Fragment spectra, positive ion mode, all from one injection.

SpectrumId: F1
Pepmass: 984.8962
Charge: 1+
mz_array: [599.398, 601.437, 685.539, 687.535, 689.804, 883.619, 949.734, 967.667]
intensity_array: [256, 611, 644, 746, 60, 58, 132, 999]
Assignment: Tentative composition C63H118NO6+. Some main peaks are unassigned, so the spectrum may be mixed. It comes off at 1553 s.

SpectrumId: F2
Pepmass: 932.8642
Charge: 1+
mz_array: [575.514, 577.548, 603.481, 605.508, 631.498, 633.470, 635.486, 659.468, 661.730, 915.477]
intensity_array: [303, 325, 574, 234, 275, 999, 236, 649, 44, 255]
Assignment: Tentative composition C59H114NO6+. Some main peaks are unassigned, so the spectrum may be mixed. It comes off at 1589 s.

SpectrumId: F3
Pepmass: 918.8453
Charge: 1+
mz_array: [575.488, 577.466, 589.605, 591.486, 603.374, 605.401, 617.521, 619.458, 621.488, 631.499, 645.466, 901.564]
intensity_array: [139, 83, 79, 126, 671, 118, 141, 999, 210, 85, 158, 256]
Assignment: Tentative composition C58H112NO6+. A better scan would help confirm this. Some main peaks are unassigned, so the spectrum may be mixed. It comes off at 1555 s.

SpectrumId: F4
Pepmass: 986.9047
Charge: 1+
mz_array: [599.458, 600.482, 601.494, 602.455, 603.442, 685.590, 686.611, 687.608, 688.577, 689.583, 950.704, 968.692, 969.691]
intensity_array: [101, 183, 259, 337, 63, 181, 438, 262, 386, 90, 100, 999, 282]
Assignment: Tentative composition C63H120NO6+. A better scan would help confirm this. Some main peaks are unassigned, so the spectrum may be mixed. It comes off at 1570 s.

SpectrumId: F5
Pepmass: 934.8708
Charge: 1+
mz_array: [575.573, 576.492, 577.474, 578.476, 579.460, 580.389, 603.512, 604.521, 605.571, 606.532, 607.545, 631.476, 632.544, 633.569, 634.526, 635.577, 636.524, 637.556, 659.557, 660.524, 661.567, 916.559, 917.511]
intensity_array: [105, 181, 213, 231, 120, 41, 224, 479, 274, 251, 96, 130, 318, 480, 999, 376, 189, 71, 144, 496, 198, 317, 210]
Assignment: Tentative composition C59H114NO6+. What was isolated is the M+2 isotope of that ion. It comes off at 1548 s.

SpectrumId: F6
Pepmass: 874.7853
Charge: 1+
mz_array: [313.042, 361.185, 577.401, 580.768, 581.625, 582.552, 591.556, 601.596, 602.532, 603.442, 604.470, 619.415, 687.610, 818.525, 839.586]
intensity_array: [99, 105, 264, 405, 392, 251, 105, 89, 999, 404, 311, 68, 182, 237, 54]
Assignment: Tentative composition C55H104NO6+. It comes off at 1554 s.
Peak formulas, by exact mass: m/z 581.625 C39H81O2+; m/z 601.596 C41H77O2+; m/z 602.532 C35H72NO6+

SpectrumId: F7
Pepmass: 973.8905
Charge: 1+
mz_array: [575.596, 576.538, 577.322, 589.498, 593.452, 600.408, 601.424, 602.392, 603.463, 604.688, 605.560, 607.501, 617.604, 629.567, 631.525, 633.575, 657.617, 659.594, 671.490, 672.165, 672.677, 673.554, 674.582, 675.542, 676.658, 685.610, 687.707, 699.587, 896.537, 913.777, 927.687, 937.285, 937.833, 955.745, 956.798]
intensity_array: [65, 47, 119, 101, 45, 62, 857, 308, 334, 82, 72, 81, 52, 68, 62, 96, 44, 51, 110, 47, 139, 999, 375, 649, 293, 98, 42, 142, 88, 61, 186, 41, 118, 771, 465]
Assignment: Tentative composition C61H117N2O6+. This ion alone may not settle the call. Some main peaks are unassigned, so the spectrum may be mixed. It comes off at 1556 s.

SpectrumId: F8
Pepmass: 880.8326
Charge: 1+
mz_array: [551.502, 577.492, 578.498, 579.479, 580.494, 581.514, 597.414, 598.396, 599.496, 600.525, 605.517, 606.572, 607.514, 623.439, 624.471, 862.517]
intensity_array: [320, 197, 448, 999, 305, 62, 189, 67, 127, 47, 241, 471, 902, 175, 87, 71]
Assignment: Tentative composition C55H110NO6+. Some main peaks are unassigned, so the spectrum may be mixed. It comes off at 1581 s.

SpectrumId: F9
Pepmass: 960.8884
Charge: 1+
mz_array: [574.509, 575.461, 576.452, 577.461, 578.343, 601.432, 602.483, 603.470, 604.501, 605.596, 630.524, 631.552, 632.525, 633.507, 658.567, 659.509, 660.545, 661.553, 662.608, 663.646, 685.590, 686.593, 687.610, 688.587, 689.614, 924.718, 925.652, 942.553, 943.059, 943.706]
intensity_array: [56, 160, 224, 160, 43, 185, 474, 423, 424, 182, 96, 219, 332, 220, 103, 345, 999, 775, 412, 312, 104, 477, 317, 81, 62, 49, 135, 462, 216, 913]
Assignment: Tentative composition C61H118NO6+. A better scan would help confirm this. Some main peaks are unassigned, so the spectrum may be mixed. It comes off at 1558 s.

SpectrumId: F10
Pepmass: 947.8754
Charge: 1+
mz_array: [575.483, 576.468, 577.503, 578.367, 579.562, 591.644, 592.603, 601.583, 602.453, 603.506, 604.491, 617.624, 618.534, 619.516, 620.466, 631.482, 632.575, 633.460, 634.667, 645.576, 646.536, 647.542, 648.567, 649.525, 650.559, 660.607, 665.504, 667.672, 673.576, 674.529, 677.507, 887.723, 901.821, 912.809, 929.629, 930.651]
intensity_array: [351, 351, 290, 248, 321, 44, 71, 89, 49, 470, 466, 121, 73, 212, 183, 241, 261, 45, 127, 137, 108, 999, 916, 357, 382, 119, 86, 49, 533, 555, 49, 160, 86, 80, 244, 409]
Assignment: Tentative composition C59H115N2O6+. This ion alone may not settle the call. Some main peaks are unassigned, so the spectrum may be mixed. It comes off at 1565 s.

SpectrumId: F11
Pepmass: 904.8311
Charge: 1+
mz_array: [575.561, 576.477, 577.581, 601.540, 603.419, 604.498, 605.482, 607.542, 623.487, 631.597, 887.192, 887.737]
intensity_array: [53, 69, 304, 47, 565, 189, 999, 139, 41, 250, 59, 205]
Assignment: Tentative composition C57H110NO6+. A better scan would help confirm this. Some main peaks are unassigned, so the spectrum may be mixed. It comes off at 1573 s.

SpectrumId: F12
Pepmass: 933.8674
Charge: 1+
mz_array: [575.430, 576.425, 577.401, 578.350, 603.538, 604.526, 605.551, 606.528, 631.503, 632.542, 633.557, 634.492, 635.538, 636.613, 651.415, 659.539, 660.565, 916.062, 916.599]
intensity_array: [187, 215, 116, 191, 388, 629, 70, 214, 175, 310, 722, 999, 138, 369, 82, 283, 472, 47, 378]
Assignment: Tentative composition C59H114NO6+. What was isolated is the M+1 isotope of that ion. It comes off at 1587 s.

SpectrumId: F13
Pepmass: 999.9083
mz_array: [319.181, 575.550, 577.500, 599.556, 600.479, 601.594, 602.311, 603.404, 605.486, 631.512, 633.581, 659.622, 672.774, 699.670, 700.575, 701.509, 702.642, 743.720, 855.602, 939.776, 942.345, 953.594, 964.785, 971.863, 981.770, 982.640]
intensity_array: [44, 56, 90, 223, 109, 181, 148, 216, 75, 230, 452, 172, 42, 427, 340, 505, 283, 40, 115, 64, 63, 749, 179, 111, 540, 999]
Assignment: Tentative composition C63H119N2O6+. This ion alone may not settle the call. Some main peaks are unassigned, so the spectrum may be mixed. It comes off at 1569 s.

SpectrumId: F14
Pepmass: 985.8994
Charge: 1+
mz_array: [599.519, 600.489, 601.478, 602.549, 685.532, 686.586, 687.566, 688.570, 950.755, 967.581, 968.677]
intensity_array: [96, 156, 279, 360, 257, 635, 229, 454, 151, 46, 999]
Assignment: Tentative composition C63H118NO6+. What was isolated is the M+1 isotope of that ion. It comes off at 1560 s.

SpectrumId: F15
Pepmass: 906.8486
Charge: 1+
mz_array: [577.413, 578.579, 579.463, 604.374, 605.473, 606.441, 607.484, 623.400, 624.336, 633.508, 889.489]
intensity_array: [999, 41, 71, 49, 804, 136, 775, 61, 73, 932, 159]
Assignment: Tentative composition C57H112NO6+. A better scan would help confirm this. Some main peaks are unassigned, so the spectrum may be mixed. It comes off at 1587 s.

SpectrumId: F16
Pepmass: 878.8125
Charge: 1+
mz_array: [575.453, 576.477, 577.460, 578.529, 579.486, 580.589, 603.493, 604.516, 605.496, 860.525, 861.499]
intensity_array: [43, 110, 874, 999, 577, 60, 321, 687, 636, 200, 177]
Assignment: Tentative composition C55H108NO6+. Some main peaks are unassigned, so the spectrum may be mixed. It comes off at 1578 s.

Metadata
Organism or sample type: Mus musculus
Mass spectrometer: LTQ-FT Thermo Scientific
Study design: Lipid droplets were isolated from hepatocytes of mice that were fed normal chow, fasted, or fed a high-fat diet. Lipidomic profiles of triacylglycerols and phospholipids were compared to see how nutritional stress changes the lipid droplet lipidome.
Treatment: fasted, normal chow diet
Method: TG positive mode LC-MS, LTQ ion trap
Genotype: wild type
Material: hepatocyte lipid droplets
Title: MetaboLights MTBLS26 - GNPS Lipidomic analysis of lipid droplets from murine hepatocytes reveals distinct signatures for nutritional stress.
Tags: murine
Repository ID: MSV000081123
